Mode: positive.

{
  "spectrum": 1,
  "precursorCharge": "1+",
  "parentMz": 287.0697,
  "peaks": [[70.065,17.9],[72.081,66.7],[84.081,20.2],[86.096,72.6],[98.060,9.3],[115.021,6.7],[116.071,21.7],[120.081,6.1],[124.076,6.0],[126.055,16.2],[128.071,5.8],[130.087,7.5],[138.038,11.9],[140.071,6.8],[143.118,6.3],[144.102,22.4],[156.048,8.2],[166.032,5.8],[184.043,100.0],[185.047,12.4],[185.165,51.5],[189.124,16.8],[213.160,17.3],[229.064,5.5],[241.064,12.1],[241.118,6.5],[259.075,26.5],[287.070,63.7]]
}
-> Tentative composition C11H15N2O5S+. Retention 42 s.
Peak assignments: 70.065 C4H8N+; 72.081 C4H10N+; 84.081 C5H10N+; 86.096 C5H12N+; 98.060 C5H8NO+ (loss of C6H7NO4S); 115.021 C5H7OS+ (loss of C6H8N2O4); 116.071 C5H10NO2+ (loss of C6H5NO3S); 120.081 C8H10N+ (loss of C3H5NO5S); 124.076 C7H10NO+ (loss of C4H5NO4S); 126.055 C6H8NO2+ (loss of C5H7NO3S); 128.071 C6H10NO2+ (loss of C5H5NO3S); 130.087 C6H12NO2+ (loss of C5H3NO3S); 138.038 C7H8NS+ (loss of C4H7NO5); 140.071 C7H10NO2+ (loss of C4H5NO3S); 156.048 C7H10NOS+ (loss of C4H5NO4); 166.032 C8H8NOS+ (loss of C3H7NO4); 184.043 C8H10NO2S+ (loss of C3H5NO3); 229.064 C9H13N2O3S+ (loss of C2H2O2); 241.064 C10H13N2O3S+ (loss of CH2O2); 259.075 C10H15N2O4S+ (loss of CO); 287.070 C11H15N2O5S+ precursor

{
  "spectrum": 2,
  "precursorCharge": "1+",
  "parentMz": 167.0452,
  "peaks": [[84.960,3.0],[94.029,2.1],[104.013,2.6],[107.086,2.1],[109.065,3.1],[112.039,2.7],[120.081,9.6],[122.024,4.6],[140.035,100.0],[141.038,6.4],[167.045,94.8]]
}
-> Ion C7H7N2O3+, likely [M+H]+ of C7H6N2O3; structure open. Retention 42 s.
Peak assignments: 122.024 C6H4NO2+ (loss of CH3NO); 140.035 C6H6NO3+ (loss of HCN); 167.045 C7H7N2O3+ precursor

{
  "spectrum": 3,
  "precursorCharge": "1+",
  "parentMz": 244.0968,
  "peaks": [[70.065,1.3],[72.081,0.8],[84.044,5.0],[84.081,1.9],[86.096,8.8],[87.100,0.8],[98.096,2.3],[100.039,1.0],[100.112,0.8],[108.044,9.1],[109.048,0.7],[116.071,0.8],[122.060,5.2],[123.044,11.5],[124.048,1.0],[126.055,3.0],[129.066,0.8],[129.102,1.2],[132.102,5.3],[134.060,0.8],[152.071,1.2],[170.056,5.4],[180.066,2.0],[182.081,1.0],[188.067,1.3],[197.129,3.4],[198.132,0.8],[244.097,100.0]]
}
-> Ion C14H14NO3+, likely [M+H]+ of C14H13NO3; structure open. This scan alone may not settle the call. Retention 43 s.
Peak assignments: 70.065 C4H8N+ (loss of C10H6O3); 84.044 C4H6NO+ (loss of C10H8O2); 100.039 C4H6NO2+ (loss of C10H8O); 108.044 C6H6NO+ (loss of C8H8O2); 122.060 C7H8NO+ (loss of C7H6O2); 123.044 C7H7O2+ (loss of C7H7NO); 126.055 C6H8NO2+ (loss of C8H6O); 134.060 C8H8NO+ (loss of C6H6O2); 152.071 C8H10NO2+ (loss of C6H4O); 180.066 C9H10NO3+ (loss of C5H4); 244.097 C14H14NO3+ precursor

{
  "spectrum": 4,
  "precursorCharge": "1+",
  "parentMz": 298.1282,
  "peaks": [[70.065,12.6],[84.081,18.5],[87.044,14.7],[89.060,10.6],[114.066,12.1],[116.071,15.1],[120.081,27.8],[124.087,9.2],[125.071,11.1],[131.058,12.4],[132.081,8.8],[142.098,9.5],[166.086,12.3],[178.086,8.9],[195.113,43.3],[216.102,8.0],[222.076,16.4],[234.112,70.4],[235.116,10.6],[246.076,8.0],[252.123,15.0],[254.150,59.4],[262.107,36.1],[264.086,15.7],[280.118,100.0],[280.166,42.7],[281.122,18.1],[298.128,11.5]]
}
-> Ion C14H20NO6+, likely [M+H]+ of C14H19NO6; structure open. Retention 44 s.
Peak assignments: 70.065 C4H8N+; 84.081 C5H10N+; 87.044 C4H7O2+; 89.060 C4H9O2+; 116.071 C5H10NO2+ (loss of C9H10O4); 120.081 C8H10N+ (loss of C6H10O6); 132.081 C9H10N+ (loss of C5H10O6); 166.086 C9H12NO2+ (loss of C5H8O4); 178.086 C10H12NO2+ (loss of C4H8O4); 216.102 C13H14NO2+ (loss of CH6O4); 222.076 C11H12NO4+ (loss of C3H8O2); 234.112 C13H16NO3+ (loss of CH2O2 + H2O); 246.076 C13H12NO4+ (loss of CH8O2); 252.123 C13H18NO4+ (loss of CH2O2); 262.107 C14H16NO4+ (loss of 2 H2O); 264.086 C13H14NO5+ (loss of CH6O); 280.118 C14H18NO5+ (loss of H2O); 298.128 C14H20NO6+ precursor

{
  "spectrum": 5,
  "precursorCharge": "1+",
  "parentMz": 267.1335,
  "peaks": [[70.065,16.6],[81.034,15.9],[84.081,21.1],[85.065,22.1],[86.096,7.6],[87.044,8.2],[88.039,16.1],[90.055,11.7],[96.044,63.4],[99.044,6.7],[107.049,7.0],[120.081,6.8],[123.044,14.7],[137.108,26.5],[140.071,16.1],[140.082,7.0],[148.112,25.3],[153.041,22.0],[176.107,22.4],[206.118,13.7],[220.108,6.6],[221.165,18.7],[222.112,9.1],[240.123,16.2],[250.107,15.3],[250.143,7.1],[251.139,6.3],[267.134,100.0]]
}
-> Tentative composition C13H19N2O4+. This scan alone may not settle the call. Retention 44 s.
Peak assignments: 70.065 C4H8N+ (loss of C9H11NO4); 81.034 C5H5O+ (loss of C8H14N2O3); 84.081 C5H10N+ (loss of C8H9NO4); 85.065 C5H9O+ (loss of C8H10N2O3); 86.096 C5H12N+ (loss of C8H7NO4); 87.044 C4H7O2+ (loss of C9H12N2O2); 88.039 C3H6NO2+ (loss of C10H13NO2); 90.055 C3H8NO2+ (loss of C10H11NO2); 96.044 C5H6NO+ (loss of C8H13NO3); 99.044 C5H7O2+ (loss of C8H12N2O2); 107.049 C7H7O+ (loss of C6H12N2O3); 120.081 C8H10N+ (loss of C5H9NO4); 123.044 C7H7O2+ (loss of C6H12N2O2); 137.108 C8H13N2+ (loss of C5H6O4); 140.071 C7H10NO2+ (loss of C6H9NO2); 148.112 C10H14N+ (loss of C3H5NO4); 176.107 C11H14NO+ (loss of C2H5NO3); 206.118 C12H16NO2+ (loss of CH3NO2); 222.112 C12H16NO3+ (loss of CH3NO); 240.123 C12H18NO4+ (loss of HCN); 250.107 C13H16NO4+ (loss of NH3); 267.134 C13H19N2O4+ precursor

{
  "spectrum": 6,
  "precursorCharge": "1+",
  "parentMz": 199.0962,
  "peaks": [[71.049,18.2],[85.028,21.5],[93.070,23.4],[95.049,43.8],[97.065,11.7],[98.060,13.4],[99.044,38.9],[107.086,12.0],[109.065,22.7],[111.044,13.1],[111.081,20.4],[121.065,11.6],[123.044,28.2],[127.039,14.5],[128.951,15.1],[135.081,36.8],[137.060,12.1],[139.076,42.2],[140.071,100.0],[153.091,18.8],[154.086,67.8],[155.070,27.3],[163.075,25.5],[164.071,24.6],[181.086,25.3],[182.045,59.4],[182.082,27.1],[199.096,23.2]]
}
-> Composition C10H15O4+; not identified further. This scan alone may not settle the call. Retention 44 s.
Structure candidates for C10H14O4 [M+H]+, most likely first: 1-(2-methyl-5-oxooxolan-2-yl)pentane-1,4-dione, CC(=O)CCC(=O)C1(C)CCC(=O)O1 (14%); other (86%)
Peak assignments: 71.049 C4H7O+ (loss of C6H8O3); 85.028 C4H5O2+ (loss of C6H10O2); 93.070 C7H9+ (loss of C3H6O4); 95.049 C6H7O+ (loss of C4H8O3); 97.065 C6H9O+ (loss of C4H6O3); 99.044 C5H7O2+ (loss of C5H8O2); 107.086 C8H11+ (loss of C2H4O4); 109.065 C7H9O+ (loss of C3H6O3); 111.044 C6H7O2+ (loss of C4H8O2); 111.081 C7H11O+ (loss of C3H4O3); 121.065 C8H9O+ (loss of C2H6O3); 123.044 C7H7O2+ (loss of C3H8O2); 127.039 C6H7O3+ (loss of C4H8O); 135.081 C9H11O+ (loss of CH2O2 + H2O); 137.060 C8H9O2+ (loss of C2H6O2); 139.076 C8H11O2+ (loss of C2H4O2); 153.091 C9H13O2+ (loss of CH2O2); 155.070 C8H11O3+ (loss of C2H4O); 163.075 C10H11O2+ (loss of 2 H2O); 181.086 C10H13O3+ (loss of H2O); 199.096 C10H15O4+ precursor

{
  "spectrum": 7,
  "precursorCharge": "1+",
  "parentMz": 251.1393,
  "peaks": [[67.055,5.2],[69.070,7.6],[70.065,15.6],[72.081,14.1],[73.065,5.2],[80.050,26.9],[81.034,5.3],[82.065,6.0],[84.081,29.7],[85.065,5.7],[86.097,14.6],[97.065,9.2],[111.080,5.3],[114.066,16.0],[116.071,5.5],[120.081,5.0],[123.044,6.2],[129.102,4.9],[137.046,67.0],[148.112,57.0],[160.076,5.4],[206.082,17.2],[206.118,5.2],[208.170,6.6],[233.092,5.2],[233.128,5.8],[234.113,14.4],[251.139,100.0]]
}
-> Tentative composition C13H19N2O3+. Retention 45 s.
Peak assignments: 67.055 C5H7+ (loss of C8H12N2O3); 69.070 C5H9+ (loss of C8H10N2O3); 70.065 C4H8N+ (loss of C9H11NO3); 72.081 C4H10N+ (loss of C9H9NO3); 73.065 C4H9O+ (loss of C9H10N2O2); 80.050 C5H6N+ (loss of C8H13NO3); 81.034 C5H5O+ (loss of C8H14N2O2); 82.065 C5H8N+ (loss of C8H11NO3); 84.081 C5H10N+ (loss of C8H9NO3); 85.065 C5H9O+ (loss of C8H10N2O2); 86.097 C5H12N+ (loss of C8H7NO3); 97.065 C6H9O+ (loss of C7H10N2O2); 111.080 C7H11O+ (loss of C6H8N2O2); 116.071 C5H10NO2+ (loss of C8H9NO); 120.081 C8H10N+ (loss of C5H9NO3); 123.044 C7H7O2+ (loss of C6H12N2O); 129.102 C6H13N2O+ (loss of C7H6O2); 148.112 C10H14N+ (loss of C3H5NO3); 160.076 C10H10NO+ (loss of C3H9NO2); 206.082 C11H12NO3+ (loss of C2H7N); 206.118 C12H16NO2+ (loss of CH3NO); 233.128 C13H17N2O2+ (loss of H2O); 234.113 C13H16NO3+ (loss of NH3); 251.139 C13H19N2O3+ precursor

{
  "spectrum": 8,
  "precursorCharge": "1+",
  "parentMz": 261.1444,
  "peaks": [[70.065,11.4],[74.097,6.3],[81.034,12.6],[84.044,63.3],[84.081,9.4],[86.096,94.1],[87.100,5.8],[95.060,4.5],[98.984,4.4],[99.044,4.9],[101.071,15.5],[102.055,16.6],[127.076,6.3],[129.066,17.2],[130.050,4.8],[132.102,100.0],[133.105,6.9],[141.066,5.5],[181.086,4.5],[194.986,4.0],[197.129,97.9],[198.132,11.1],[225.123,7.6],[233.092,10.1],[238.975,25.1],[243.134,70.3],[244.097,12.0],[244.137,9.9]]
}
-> Tentatively Glu-Leu, CC(C)CC(NC(=O)C(N)CCC(=O)O)C(=O)O or a related isomer (C11H20N2O5, [M+H]+). Retention 46 s.
Structure candidates for C11H20N2O5 [M+H]+, most likely first: Glu-Leu, CC(C)CC(NC(=O)C(N)CCC(=O)O)C(=O)O (41%); other (59%)
Peak assignments: 70.065 C4H8N+ (loss of C7H13NO5); 74.097 C4H12N+ (loss of C7H9NO5); 81.034 C5H5O+ (loss of C6H16N2O4); 84.044 C4H6NO+ (loss of C7H15NO4); 84.081 C5H10N+ (loss of C6H11NO5); 86.096 C5H12N+ (loss of C6H9NO5); 95.060 C5H7N2+ (loss of C6H14O5); 99.044 C5H7O2+ (loss of C6H14N2O3); 101.071 C4H9N2O+ (loss of C7H12O4); 102.055 C4H8NO2+ (loss of C7H13NO3); 127.076 C7H11O2+ (loss of C4H10N2O3); 129.066 C5H9N2O2+ (loss of C6H12O3); 130.050 C5H8NO3+ (loss of C6H13NO2); 132.102 C6H14NO2+ (loss of C5H7NO3); 141.066 C6H9N2O2+ (loss of C5H12O3); 181.086 C10H13O3+ (loss of CH8N2O2); 197.129 C10H17N2O2+ (loss of CH2O2 + H2O); 225.123 C11H17N2O3+ (loss of 2 H2O); 243.134 C11H19N2O4+ (loss of H2O)

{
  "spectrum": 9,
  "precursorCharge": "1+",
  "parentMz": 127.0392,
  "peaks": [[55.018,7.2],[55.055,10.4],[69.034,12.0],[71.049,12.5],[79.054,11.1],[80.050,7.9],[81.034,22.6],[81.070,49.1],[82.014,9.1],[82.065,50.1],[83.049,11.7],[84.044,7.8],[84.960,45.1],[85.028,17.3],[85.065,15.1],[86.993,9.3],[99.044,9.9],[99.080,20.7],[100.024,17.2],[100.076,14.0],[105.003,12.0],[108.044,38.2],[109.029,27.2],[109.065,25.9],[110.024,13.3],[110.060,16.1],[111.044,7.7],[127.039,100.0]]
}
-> Tentative composition C6H7O3+. Some main peaks are unassigned, so the spectrum may be mixed. Retention 46 s.

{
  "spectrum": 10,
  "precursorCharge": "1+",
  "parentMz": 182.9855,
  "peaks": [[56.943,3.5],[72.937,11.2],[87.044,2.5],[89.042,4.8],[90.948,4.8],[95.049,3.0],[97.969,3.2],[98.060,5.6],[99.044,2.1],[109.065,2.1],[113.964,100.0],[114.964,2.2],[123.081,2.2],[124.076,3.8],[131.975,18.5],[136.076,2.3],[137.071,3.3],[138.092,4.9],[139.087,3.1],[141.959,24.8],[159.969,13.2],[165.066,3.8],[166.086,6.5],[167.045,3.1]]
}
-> Likely inorganic or metal-containing ion. Retention 47 s.

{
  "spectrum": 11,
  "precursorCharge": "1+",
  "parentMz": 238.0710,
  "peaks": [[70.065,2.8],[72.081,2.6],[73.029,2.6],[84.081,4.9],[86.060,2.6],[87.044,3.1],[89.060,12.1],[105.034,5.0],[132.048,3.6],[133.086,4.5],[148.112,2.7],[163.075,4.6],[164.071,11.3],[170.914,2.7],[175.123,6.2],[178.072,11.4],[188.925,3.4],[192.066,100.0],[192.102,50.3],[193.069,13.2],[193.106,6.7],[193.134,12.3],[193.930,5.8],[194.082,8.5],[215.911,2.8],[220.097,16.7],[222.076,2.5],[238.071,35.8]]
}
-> Ion C11H12NO5+, likely [M+H]+ of C11H11NO5; structure open. Retention 47 s.

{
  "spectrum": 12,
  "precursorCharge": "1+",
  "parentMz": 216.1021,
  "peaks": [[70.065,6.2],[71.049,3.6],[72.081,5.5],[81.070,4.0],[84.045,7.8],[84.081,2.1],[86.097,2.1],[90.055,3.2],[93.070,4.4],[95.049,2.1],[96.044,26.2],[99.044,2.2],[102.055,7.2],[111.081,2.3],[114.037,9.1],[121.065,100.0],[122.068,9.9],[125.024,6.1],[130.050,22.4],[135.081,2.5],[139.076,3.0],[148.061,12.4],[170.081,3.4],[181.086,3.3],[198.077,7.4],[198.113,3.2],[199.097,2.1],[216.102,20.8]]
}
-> Tentative composition C13H14NO2+. Retention 47 s.
Peak assignments: 70.065 C4H8N+ (loss of C9H6O2); 81.070 C6H9+ (loss of C7H5NO2); 84.045 C4H6NO+ (loss of C9H8O); 93.070 C7H9+ (loss of C6H5NO2); 96.044 C5H6NO+ (loss of C8H8O); 102.055 C4H8NO2+ (loss of C9H6); 121.065 C8H9O+ (loss of C5H5NO); 216.102 C13H14NO2+ precursor

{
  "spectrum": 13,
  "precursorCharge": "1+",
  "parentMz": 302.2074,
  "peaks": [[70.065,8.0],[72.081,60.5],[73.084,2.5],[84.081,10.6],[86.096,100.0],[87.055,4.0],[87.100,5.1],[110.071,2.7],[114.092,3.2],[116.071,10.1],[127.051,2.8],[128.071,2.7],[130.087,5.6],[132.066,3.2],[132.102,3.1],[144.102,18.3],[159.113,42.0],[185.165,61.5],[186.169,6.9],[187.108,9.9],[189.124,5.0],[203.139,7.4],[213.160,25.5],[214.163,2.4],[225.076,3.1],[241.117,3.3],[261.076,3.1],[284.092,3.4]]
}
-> Tentatively Ile-Val-Ala, CCC(C)C(N)C(=O)NC(C(=O)NC(C)C(=O)O)C(C)C or a related isomer (C14H27N3O4, [M+H]+). Retention 48 s.
Structure candidates for C14H27N3O4 [M+H]+, most likely first: Ile-Val-Ala, CCC(C)C(N)C(=O)NC(C(=O)NC(C)C(=O)O)C(C)C (23%); Val-Ile-Ala, CCC(C)C(NC(=O)C(N)C(C)C)C(=O)NC(C)C(=O)O (4%); Leu-Val-Ala, CC(C)CC(N)C(=O)NC(C(=O)NC(C)C(=O)O)C(C)C (3%); other (70%)
Peak assignments: 70.065 C4H8N+; 72.081 C4H10N+; 84.081 C5H10N+; 86.096 C5H12N+; 87.055 C3H7N2O+; 116.071 C5H10NO2+ (loss of C9H18N2O2); 130.087 C6H12NO2+ (loss of C8H16N2O2); 144.102 C7H14NO2+ (loss of C7H14N2O2); 159.113 C7H15N2O2+ (loss of C7H13NO2); 185.165 C10H21N2O+ (loss of C4H7NO3); 187.108 C8H15N2O3+ (loss of C6H13NO); 189.124 C8H17N2O3+ (loss of C6H11NO); 203.139 C9H19N2O3+ (loss of C5H9NO); 213.160 C11H21N2O2+ (loss of C3H7NO2)

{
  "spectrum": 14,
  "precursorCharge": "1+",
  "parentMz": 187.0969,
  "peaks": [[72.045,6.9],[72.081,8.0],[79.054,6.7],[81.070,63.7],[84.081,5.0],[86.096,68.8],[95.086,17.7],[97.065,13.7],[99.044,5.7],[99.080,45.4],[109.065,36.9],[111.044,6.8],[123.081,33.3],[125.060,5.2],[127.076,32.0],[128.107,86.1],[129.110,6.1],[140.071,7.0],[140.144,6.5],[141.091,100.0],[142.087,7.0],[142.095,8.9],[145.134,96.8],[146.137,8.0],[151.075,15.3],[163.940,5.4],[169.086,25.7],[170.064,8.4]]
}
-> Mass differences fit H2O to 169.086, CH2O2 to 141.091, C2H4O2 to 127.076, CH2O2 + H2O to 123.081. Fragments with one fitting formula: 142.087 C7H12NO2+, 141.091 C8H13O2+, 140.071 C7H10NO2+, 127.076 C7H11O2+, 125.060 C7H9O2+, 123.081 C8H11O+, 111.044 C6H7O2+, 109.065 C7H9O+, 99.080 C6H11O+, 99.044 C5H7O2+, 97.065 C6H9O+, 95.086 C7H11+, 84.081 C5H10N+, 81.070 C6H9+, 79.054 C6H7+. Retention 49 s.

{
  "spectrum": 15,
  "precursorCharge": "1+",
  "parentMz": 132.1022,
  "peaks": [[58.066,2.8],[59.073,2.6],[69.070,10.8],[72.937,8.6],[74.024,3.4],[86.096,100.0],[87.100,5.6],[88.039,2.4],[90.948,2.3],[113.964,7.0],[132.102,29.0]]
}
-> Tentatively Isoleucine, CCC(C)C(N)C(=O)O or a related isomer (C6H13NO2, [M+H]+). Likely class: Carboxylic acids and derivatives. Retention 50 s.
Structure candidates for C6H13NO2 [M+H]+, most likely first: Isoleucine, CCC(C)C(N)C(=O)O (60%); Leucine, CC(C)CC(N)C(=O)O (6%); other (34%)
Peak assignments: 69.070 C5H9+ (loss of CH5NO2); 86.096 C5H12N+ (loss of CH2O2); 132.102 C6H14NO2+ precursor

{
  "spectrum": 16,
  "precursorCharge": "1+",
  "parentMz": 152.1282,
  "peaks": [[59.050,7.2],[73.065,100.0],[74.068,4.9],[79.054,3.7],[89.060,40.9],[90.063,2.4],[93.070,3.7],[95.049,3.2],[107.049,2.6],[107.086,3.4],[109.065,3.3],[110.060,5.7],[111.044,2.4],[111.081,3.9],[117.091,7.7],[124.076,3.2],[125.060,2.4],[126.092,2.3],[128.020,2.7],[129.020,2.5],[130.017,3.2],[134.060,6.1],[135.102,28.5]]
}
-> Tentatively 2-(2-Ethoxyethoxy)ethanol, CCOCCOCCO (C6H14O3, [M+NH4]+). Likely class: Organooxygen compounds. Retention 50 s.
Structure candidates for C6H14O3 [M+NH4]+, most likely first: 2-(2-Ethoxyethoxy)ethanol, CCOCCOCCO (65%); other (35%)
Peak assignments: 59.050 C3H7O+ (loss of C3H11NO2); 73.065 C4H9O+ (loss of C2H9NO2); 89.060 C4H9O2+ (loss of C2H9NO); 117.091 C6H13O2+ (loss of H2O + NH3); 135.102 C6H15O3+ (loss of NH3)

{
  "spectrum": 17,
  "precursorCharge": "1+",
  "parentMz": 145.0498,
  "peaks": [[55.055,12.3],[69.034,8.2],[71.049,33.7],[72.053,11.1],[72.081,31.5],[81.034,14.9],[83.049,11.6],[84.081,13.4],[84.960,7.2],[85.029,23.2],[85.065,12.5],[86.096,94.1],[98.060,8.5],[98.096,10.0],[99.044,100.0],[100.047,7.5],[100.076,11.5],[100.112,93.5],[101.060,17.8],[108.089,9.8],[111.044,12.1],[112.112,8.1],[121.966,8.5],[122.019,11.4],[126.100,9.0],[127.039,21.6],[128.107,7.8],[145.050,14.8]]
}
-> Mass differences fit H2O to 127.039, CH2O2 to 99.044, C2H4O2 to 85.029, C2H2O3 to 71.049. Fragments with one fitting formula: 127.039 C6H7O3+, 111.044 C6H7O2+, 101.060 C5H9O2+, 99.044 C5H7O2+, 85.065 C5H9O+, 85.029 C4H5O2+, 83.049 C5H7O+, 81.034 C5H5O+, 71.049 C4H7O+, 69.034 C4H5O+, 55.055 C4H7+. Retention 51 s.

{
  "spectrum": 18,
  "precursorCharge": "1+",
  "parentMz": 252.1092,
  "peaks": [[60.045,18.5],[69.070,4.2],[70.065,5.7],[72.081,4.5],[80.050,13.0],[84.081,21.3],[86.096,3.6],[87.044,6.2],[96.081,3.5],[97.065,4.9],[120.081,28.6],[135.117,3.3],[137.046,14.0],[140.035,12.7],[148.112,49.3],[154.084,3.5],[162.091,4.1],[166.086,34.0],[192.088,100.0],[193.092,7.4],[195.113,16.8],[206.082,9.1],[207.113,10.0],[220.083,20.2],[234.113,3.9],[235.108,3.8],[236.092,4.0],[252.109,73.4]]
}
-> Tentative composition C10H14N5O3+. This spectrum alone may not be enough to confirm it. Retention 51 s.
Structure candidates for C10H13N5O3 [M+H]+, most likely first: Deoxyadenosine, Nc1ncnc2c1ncn2C1CC(O)C(CO)O1 (33%); other (67%)
Peak assignments: 60.045 C2H6NO+ (loss of C8H8N4O2); 69.070 C5H9+ (loss of C5H5N5O3); 70.065 C4H8N+ (loss of C6H6N4O3); 72.081 C4H10N+ (loss of C6H4N4O3); 80.050 C5H6N+ (loss of C5H8N4O3); 84.081 C5H10N+ (loss of C5H4N4O3); 87.044 C4H7O2+ (loss of C6H7N5O); 97.065 C6H9O+ (loss of C4H5N5O2); 120.081 C8H10N+ (loss of C2H4N4O3); 137.046 C5H5N4O+ (loss of C5H9NO2); 140.035 C6H6NO3+ (loss of C4H8N4); 192.088 C8H10N5O+ (loss of C2H4O2); 220.083 C9H10N5O2+ (loss of CH4O); 252.109 C10H14N5O3+ precursor

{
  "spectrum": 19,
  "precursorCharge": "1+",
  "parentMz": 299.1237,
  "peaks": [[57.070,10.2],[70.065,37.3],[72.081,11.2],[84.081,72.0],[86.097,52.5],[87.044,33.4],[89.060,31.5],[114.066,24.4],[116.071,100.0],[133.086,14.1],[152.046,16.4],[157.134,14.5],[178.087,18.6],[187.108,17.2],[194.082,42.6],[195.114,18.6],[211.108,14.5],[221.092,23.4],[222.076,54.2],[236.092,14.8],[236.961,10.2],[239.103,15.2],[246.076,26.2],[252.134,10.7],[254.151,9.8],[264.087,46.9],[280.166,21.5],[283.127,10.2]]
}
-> Ion C13H19N2O6+, likely [M+NH4]+ of C13H15NO6; structure open. Retention 52 s.
Peak assignments: 57.070 C4H9+; 70.065 C4H8N+; 72.081 C4H10N+; 84.081 C5H10N+; 86.097 C5H12N+; 87.044 C4H7O2+; 89.060 C4H9O2+; 116.071 C5H10NO2+ (loss of C8H9NO4); 133.086 C6H13O3+ (loss of C7H6N2O3); 178.087 C10H12NO2+ (loss of C3H7NO4); 187.108 C8H15N2O3+ (loss of C5H4O3); 194.082 C10H12NO3+ (loss of C3H7NO3); 195.114 C10H15N2O2+ (loss of C3H4O4); 211.108 C10H15N2O3+ (loss of C3H4O3); 221.092 C11H13N2O3+ (loss of C2H6O3); 222.076 C11H12NO4+ (loss of C2H7NO2); 236.092 C12H14NO4+ (loss of CH5NO2); 239.103 C11H15N2O4+ (loss of C2H4O2); 246.076 C13H12NO4+ (loss of 2 H2O + NH3); 264.087 C13H14NO5+ (loss of H2O + NH3)

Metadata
Source: Homo sapiens
MS platform: Q Exactive
Study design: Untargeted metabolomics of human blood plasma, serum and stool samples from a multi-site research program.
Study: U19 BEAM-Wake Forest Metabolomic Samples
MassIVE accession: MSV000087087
